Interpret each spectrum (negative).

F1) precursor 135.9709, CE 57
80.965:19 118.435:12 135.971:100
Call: Likely formula C2H3NO4S ([M-H]-, ion C2H2NO4S-). This scan alone may not settle the call. Observed at 1.1 min.
Possible structures for C2H3NO4S [M-H]- (probability): isocyanatomethanesulfonic acid, O=C=NCS(=O)(=O)O 17% | O=C1COS(=O)(=O)N1 (in silico) 4% | none of these 79%
Peak formulas, by exact mass: 135.971 = precursor | 80.965 = HO3S- loss of C2HNO

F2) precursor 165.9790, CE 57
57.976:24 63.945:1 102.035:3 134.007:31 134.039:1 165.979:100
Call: [M-H]- of C7H5NS2, probably 2-Mercaptobenzothiazole, Sc1nc2ccccc2s1. Class: Benzothiazoles. Observed at 1.1 min.
Possible structures for C7H5NS2 [M-H]- (probability): 2-Mercaptobenzothiazole, Sc1nc2ccccc2s1 76% | 1,2-benzodithiol-3-imine, N=c1ssc2ccccc12 6% | none of these 18%
Peak formulas, by exact mass: 165.979 = precursor | 134.007 = C7H4NS- loss of S | 102.035 = C7H4N- loss of S2 | 57.976 = CNS- loss of C6H4S

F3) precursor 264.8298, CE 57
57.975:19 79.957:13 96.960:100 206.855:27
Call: Likely inorganic or metal-containing ion. The spectrum may be mixed. Observed at 1.1 min.

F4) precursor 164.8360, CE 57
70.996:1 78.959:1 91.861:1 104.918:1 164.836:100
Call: Likely inorganic or metal-containing ion. Observed at 1.1 min.

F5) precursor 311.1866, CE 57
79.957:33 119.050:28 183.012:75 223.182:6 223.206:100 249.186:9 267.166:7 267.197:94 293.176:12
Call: Likely formula C17H28O5 ([M-H]-, ion C17H27O5-). Observed at 1.2 min.
Possible structures for C17H28O5 [M-H]- (probability): 11-(2-hydroxy-3,4-dimethyl-5-oxofuran-2-yl)undecanoic acid, CC1=C(C)C(O)(CCCCCCCCCCC(=O)O)OC1=O 19% | COC(C)(C)CCCC(C)CC=C(C(=O)O)C(C)=CC(=O)O 15% | 5-oxo-2-(1-oxododecan-2-yl)oxolane-2-carboxylic acid, CCCCCCCCCCC(C=O)C1(C(=O)O)CCC(=O)O1 3% | none of these 63%
Peak formulas, by exact mass: 293.176 = C17H25O4- loss of H2O | 267.197 = C16H27O3- loss of CO2 | 249.186 = C16H25O2- loss of CH2O3 | 223.206 = C15H27O- loss of C2O4 | 119.050 = C8H7O- loss of C9H20O4

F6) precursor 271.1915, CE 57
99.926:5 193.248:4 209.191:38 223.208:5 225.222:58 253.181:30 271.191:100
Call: Ion formula C15H27O4-; adduct and structure open. Class: Fatty Acyls. The spectrum may be mixed. Observed at 1.2 min.
Peak formulas, by exact mass: 271.191 = precursor | 253.181 = C15H25O3- loss of H2O | 209.191 = C14H25O- loss of CH2O3

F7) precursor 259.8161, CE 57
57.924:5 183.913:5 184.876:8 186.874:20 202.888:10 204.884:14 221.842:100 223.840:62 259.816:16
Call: Likely inorganic or metal-containing ion. Observed at 1.2 min.

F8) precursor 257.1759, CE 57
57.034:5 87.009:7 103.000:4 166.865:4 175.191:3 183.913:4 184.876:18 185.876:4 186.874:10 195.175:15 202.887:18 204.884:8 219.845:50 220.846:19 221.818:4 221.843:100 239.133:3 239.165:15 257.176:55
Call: Likely formula C14H26O4 ([M-H]-, ion C14H25O4-). Much of the strong signal is not assigned to this ion. Observed at 1.2 min.

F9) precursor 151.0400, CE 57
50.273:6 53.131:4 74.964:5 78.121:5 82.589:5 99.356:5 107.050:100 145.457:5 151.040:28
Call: Likely formula C8H8O3 ([M-H]-, ion C8H7O3-). This scan alone may not settle the call. Observed at 1.3 min.
Possible structures for C8H8O3 [M-H]- (probability): O=C(c1ccccc1)C(O)O 12% | 2,3-dihydro-1-benzofuran-2,3-diol, OC1Oc2ccccc2C1O 5% | 3H-2-benzofuran-1,1-diol, OC1(O)OCc2ccccc21 5% | none of these 78%
Peak formulas, by exact mass: 151.040 = precursor | 107.050 = C7H7O- loss of CO2

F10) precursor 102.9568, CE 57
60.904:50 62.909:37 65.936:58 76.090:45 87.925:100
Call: Likely inorganic or metal-containing ion. Observed at 1.5 min.

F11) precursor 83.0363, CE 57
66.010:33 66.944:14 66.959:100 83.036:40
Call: Likely formula C2H4N4 ([M-H]-, ion C2H3N4-). The spectrum may be mixed. Observed at 1.5 min.

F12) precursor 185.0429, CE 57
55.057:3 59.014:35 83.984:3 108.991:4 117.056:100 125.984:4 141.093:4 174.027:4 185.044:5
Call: Tentative composition C6H10NaO5-. This ion alone may not settle the call. Observed at 1.5 min.
Peak formulas, by exact mass: 185.044 = precursor | 117.056 = C5H9O3- loss of CHNaO2 | 59.014 = C2H3O2- loss of C4H7NaO3

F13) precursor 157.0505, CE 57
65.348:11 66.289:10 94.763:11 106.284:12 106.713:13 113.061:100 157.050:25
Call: Likely formula C7H10O4 ([M-H]-, ion C7H9O4-). This scan alone may not settle the call. Observed at 1.5 min.
Peak formulas, by exact mass: 157.050 = precursor | 113.061 = C6H9O2- loss of CO2

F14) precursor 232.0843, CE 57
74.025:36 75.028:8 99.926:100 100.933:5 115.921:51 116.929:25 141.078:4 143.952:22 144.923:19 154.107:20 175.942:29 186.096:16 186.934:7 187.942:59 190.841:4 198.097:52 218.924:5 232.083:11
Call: Ion formula C9H15N2O3S-; adduct and structure open. The selected precursor is its M+1 isotope peak. The spectrum may be mixed. Observed at 1.6 min.

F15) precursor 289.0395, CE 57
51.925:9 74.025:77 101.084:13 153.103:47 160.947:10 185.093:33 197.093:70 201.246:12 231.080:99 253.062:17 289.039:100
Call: Losses from the precursor: HCl to 253.062. Observed at 1.7 min.

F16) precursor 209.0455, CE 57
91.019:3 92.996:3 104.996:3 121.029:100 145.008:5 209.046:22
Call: Likely formula C10H10O5 ([M-H]-, ion C10H9O5-). This scan alone may not settle the call. Observed at 1.7 min.
Possible structures for C10H10O5 [M-H]- (probability): 4-[(2-hydroxyethoxy)carbonyl]benzoic acid, O=C(O)c1ccc(C(=O)OCCO)cc1 33% | none of these 67%
Peak formulas, by exact mass: 209.046 = precursor | 121.029 = C7H5O2- loss of C3H4O3

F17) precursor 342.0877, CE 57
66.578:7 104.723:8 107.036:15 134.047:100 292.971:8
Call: Tentative composition C12H16N5O5S-. Observed at 1.9 min.
Possible structures for C11H15N5O3S [M+HCOO]- (probability): 5'-methylthioadenosine, CSCC1OC(n2cnc3c(N)ncnc32)C(O)C1O 30% | none of these 70%
Peak formulas, by exact mass: 134.047 = C5H4N5- | 107.036 = C4H3N4-

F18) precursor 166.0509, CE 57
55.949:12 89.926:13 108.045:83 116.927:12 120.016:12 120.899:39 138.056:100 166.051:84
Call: [M-H]- of C8H9NO3, probably Pyridoxal, Cc1ncc(CO)c(C=O)c1O. Observed at 1.9 min.
Possible structures for C8H9NO3 [M-H]- (probability): Pyridoxal, Cc1ncc(CO)c(C=O)c1O 79% | 3-hydroxy-5-(hydroxymethyl)-4-methylpyridine-2-carbaldehyde, Cc1c(CO)cnc(C=O)c1O 4% | none of these 17%
Peak formulas, by exact mass: 166.051 = precursor | 138.056 = C7H8NO2- loss of CO | 108.045 = C6H6NO- loss of C2H2O2

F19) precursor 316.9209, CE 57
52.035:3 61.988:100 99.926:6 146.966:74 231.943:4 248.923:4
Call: Likely salt cluster ion: N4O12Na3-. Observed at 2.0 min.

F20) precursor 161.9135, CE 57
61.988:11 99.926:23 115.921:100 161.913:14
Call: Likely inorganic or metal-containing ion. Observed at 2.2 min.

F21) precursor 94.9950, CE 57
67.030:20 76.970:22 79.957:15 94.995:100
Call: Likely inorganic or metal-containing ion. Observed at 2.4 min.

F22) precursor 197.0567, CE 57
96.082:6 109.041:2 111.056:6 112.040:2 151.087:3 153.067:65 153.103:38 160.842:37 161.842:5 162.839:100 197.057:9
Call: Tentative composition C8H9N2O4-. Much of the strong signal is not assigned to this ion. The spectrum may be mixed. Observed at 2.6 min.

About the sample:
Source: Homo sapiens
Acquired on: Thermo Q Exactive HF hybrid Orbitrap
Material: A549 cells
Strain: A549
Treatment: mock infection (DMEM only)
Time: 4 days
This injection: genotype: Human
Project: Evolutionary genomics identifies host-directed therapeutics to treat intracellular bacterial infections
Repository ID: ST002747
